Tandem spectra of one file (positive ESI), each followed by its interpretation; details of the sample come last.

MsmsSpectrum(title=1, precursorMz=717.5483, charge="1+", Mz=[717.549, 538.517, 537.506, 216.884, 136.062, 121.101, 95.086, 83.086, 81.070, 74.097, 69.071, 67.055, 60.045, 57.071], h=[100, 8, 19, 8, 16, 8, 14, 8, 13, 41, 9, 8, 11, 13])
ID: The ion is C38H78NaO10+. This ion alone may not settle the call. Eluted at 11.3 min.

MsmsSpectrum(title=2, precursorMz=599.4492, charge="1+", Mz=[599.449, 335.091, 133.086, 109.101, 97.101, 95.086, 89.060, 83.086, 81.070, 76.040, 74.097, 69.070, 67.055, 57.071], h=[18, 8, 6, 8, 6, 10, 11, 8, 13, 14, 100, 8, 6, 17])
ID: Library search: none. Formula: undetermined. By mass alone: 109.101 C8H13+, 97.101 C7H13+, 95.086 C7H11+, 89.060 C4H9O2+, 83.086 C6H11+, 76.040 C2H6NO2+, 74.097 C4H12N+. Eluted at 11.3 min.

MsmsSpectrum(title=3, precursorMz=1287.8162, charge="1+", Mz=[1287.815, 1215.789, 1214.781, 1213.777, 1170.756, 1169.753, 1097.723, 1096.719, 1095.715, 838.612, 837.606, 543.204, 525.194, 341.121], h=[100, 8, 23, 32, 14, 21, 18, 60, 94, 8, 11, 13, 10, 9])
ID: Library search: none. Formula: undetermined. Eluted at 11.3 min.

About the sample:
Source given for the study: environmental samples
Instrument: Q Exactive HF
Preparation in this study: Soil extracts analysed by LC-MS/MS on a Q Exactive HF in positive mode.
Material: forest soil
Method: positive mode LC-MS/MS, Q Exactive HF
Setting: forest
Dataset: Tuebingen Forest Soil Meta-Metabolome
Tags: Soil, Meta-Metabolome
